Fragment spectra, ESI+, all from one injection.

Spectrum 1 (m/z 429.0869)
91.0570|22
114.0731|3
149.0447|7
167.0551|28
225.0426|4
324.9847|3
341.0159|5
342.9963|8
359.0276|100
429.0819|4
Likely siloxane background ion. Elutes at 21.6 min.

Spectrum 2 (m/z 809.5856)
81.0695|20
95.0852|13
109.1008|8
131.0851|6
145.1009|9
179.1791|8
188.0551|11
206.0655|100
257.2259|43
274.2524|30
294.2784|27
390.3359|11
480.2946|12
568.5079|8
By mass alone: 145.1009 C11H13+, 131.0851 C10H11+, 109.1008 C8H13+, 95.0852 C7H11+, 81.0695 C6H9+. Elutes at 21.6 min.

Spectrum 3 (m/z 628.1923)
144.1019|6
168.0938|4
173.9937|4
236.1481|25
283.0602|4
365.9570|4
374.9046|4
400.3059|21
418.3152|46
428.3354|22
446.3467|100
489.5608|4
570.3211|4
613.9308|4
Likely siloxane background ion. This scan alone may not settle the call. Elutes at 21.7 min.

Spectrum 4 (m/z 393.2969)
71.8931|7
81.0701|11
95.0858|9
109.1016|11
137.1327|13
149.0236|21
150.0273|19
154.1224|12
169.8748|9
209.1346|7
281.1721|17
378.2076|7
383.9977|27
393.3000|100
By mass alone: 154.1224 C9H16NO+, 137.1327 C10H17+, 95.0858 C7H11+, 81.0701 C6H9+. Elutes at 21.8 min.

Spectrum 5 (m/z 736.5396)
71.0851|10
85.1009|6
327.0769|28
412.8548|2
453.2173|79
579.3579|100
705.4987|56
Tentative formulas, best first: C46H75NO4P+, score 0.14. Mass differences fit CH5N to 705.4987. By mass alone: 85.1009 C6H13+, 71.0851 C5H11+. Elutes at 21.9 min.

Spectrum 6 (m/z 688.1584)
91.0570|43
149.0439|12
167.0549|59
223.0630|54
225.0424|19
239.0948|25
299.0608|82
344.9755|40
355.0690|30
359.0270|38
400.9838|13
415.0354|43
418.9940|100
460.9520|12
Likely siloxane background ion. Elutes at 22.0 min.

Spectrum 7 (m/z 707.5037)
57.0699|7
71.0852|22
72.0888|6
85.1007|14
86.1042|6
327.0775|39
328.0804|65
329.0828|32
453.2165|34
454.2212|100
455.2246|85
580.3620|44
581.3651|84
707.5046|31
Ion formula probably C45H70O4P+. What was isolated is the M+2 isotope of that ion. Elutes at 22.0 min.

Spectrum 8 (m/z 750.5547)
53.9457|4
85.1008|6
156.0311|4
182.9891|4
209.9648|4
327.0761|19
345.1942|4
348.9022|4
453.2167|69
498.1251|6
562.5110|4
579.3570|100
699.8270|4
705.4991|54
Mass differences fit C2H7N to 705.4991. By mass alone: 85.1008 C6H13+. Elutes at 22.0 min.

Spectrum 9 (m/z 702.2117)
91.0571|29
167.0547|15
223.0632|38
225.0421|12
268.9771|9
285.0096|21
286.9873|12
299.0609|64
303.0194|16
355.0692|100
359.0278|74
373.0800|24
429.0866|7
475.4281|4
Likely siloxane background ion. Elutes at 22.0 min.

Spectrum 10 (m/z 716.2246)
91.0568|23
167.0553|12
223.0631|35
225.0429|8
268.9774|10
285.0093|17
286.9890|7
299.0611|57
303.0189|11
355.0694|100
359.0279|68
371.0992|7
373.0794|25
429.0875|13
Likely siloxane background ion. Elutes at 22.0 min.

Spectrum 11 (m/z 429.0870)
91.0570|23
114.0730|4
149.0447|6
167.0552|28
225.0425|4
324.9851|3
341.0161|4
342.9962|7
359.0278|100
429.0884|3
Likely siloxane background ion. Elutes at 22.1 min.

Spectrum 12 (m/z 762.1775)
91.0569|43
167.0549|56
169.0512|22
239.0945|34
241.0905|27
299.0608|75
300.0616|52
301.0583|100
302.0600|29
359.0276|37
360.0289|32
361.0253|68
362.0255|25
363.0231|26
No confident match or formula. Elutes at 22.1 min.

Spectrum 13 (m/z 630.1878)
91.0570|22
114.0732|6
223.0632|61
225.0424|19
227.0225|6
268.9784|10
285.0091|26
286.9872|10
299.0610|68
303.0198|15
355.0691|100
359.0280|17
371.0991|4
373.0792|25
Likely siloxane background ion. Elutes at 22.2 min.

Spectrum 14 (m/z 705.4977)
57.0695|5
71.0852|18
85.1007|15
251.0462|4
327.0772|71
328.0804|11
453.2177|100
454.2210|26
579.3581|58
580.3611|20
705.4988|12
C45H70O4P+; most likely C45H69O4P as [M+H]+. No structure assigned. Likely class: Organic phosphoric acids and derivatives. Elutes at 22.2 min.
Annotated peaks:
- 705.4988 = C45H70O4P+ precursor
- 579.3581 = C36H52O4P+
- 453.2177 = C27H34O4P+
- 327.0772 = C18H16O4P+
- 85.1007 = C6H13+
- 71.0852 = C5H11+
- 57.0695 = C4H9+
Ranked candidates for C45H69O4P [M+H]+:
- tris(4-nonylphenyl) phosphate, CCCCCCCCCc1ccc(OP(=O)(Oc2ccc(CCCCCCCCC)cc2)Oc2ccc(CCCCCCCCC)cc2)cc1 0.09
- tris(2-nonylphenyl) phosphate, CCCCCCCCCc1ccccc1OP(=O)(Oc1ccccc1CCCCCCCCC)Oc1ccccc1CCCCCCCCC 0.08
- tris[2-(7-methyloctyl)phenyl] phosphate, CC(C)CCCCCCc1ccccc1OP(=O)(Oc1ccccc1CCCCCCC(C)C)Oc1ccccc1CCCCCCC(C)C 0.04
- other 0.79

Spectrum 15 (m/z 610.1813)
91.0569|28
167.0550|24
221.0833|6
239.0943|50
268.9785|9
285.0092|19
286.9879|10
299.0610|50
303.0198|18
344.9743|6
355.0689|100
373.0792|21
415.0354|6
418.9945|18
Likely siloxane background ion. Elutes at 22.3 min.

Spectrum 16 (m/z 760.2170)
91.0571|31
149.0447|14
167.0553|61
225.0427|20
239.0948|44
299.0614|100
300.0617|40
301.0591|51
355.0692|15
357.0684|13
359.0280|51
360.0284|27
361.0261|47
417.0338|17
Likely siloxane background ion. Elutes at 22.4 min.

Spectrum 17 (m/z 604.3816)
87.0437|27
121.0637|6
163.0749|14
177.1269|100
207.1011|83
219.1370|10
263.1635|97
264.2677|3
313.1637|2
[M+NH4]+ of C34H50O8, probably Cc1cc(CCC(=O)OCCOCCOCCOC(=O)CCc2cc(C)c(O)c(C(C)(C)C)c2)cc(C(C)(C)C)c1O. Likely class: Benzene and substituted derivatives. Elutes at 22.4 min.
Annotated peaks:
- 263.1635 = C16H23O3+
- 219.1370 = C14H19O2+
- 207.1011 = C12H15O3+
- 177.1269 = C12H17O+
- 163.0749 = C10H11O2+
- 121.0637 = C8H9O+
- 87.0437 = C4H7O2+
Ranked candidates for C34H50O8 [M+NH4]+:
- Cc1cc(CCC(=O)OCCOCCOCCOC(=O)CCc2cc(C)c(O)c(C(C)(C)C)c2)cc(C(C)(C)C)c1O 0.84
- other 0.16

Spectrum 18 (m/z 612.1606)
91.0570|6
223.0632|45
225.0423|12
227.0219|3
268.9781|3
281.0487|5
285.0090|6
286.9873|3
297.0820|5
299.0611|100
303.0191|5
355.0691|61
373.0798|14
Likely siloxane background ion. Elutes at 22.4 min.

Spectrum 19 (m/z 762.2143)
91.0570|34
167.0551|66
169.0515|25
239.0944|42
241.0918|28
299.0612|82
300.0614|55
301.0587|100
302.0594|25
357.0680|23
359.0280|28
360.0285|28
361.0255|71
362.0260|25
Not annotated. Elutes at 22.4 min.

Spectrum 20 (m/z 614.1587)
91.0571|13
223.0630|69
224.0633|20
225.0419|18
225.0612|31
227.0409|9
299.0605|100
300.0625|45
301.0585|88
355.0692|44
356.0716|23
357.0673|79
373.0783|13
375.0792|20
Likely siloxane background ion. Elutes at 22.4 min.

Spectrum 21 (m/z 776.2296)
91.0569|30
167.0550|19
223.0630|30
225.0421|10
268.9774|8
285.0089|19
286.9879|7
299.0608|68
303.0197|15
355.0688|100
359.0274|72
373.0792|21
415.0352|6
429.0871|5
Likely siloxane background ion. Elutes at 22.5 min.

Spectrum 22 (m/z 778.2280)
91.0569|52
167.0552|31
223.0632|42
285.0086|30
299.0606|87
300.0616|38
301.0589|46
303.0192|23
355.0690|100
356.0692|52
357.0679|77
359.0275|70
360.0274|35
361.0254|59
Likely siloxane background ion. Elutes at 22.5 min.

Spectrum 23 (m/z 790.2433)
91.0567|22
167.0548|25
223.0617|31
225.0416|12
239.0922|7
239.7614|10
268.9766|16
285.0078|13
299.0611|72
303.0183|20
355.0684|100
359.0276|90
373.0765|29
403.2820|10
Likely siloxane background ion. Elutes at 22.6 min.

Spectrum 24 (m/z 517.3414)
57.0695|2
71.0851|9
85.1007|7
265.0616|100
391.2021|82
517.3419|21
Ion formula probably C31H50O4P+. Likely class: Organic phosphoric acids and derivatives. Elutes at 22.6 min.
Annotated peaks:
- 517.3419 = C31H50O4P+ precursor
- 391.2021 = C22H32O4P+
- 265.0616 = C13H14O4P+
- 85.1007 = C6H13+
- 71.0851 = C5H11+

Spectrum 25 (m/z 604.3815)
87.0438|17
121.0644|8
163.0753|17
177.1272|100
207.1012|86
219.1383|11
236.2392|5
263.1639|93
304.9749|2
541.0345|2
[M+NH4]+ of C34H50O8, probably Cc1cc(CCC(=O)OCCOCCOCCOC(=O)CCc2cc(C)c(O)c(C(C)(C)C)c2)cc(C(C)(C)C)c1O. Likely class: Benzene and substituted derivatives. Elutes at 22.7 min.
Annotated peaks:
- 263.1639 = C16H23O3+
- 219.1383 = C14H19O2+
- 207.1012 = C12H15O3+
- 177.1272 = C12H17O+
- 163.0753 = C10H11O2+
- 121.0644 = C8H9O+
- 87.0438 = C4H7O2+
Ranked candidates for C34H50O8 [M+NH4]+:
- Cc1cc(CCC(=O)OCCOCCOCCOC(=O)CCc2cc(C)c(O)c(C(C)(C)C)c2)cc(C(C)(C)C)c1O 0.83
- other 0.17

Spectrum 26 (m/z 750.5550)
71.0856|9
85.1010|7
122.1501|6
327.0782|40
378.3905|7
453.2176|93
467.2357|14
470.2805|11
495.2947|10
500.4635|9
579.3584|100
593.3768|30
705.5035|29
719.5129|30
Mass differences fit CH5N to 719.5129. By mass alone: 85.1010 C6H13+, 71.0856 C5H11+. Elutes at 22.7 min.

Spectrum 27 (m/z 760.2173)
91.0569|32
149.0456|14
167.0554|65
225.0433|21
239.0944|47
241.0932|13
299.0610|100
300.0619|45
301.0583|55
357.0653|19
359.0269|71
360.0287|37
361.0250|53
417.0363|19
Likely siloxane background ion. Elutes at 22.7 min.

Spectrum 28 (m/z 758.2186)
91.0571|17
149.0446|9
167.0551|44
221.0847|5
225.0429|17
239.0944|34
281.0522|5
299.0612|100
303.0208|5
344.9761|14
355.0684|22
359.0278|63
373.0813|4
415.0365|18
Likely siloxane background ion. Elutes at 22.8 min.

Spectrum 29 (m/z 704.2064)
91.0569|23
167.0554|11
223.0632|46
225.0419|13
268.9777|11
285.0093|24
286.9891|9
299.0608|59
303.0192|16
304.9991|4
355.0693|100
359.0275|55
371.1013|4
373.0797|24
Likely siloxane background ion. Elutes at 22.8 min.

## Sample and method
Source given for the study: environmental samples
Instrument: LTQ Orbitrap Elite
Extract: solid phase extraction, PPL 200 mg
Material: bulk seawater dissolved organic matter
Data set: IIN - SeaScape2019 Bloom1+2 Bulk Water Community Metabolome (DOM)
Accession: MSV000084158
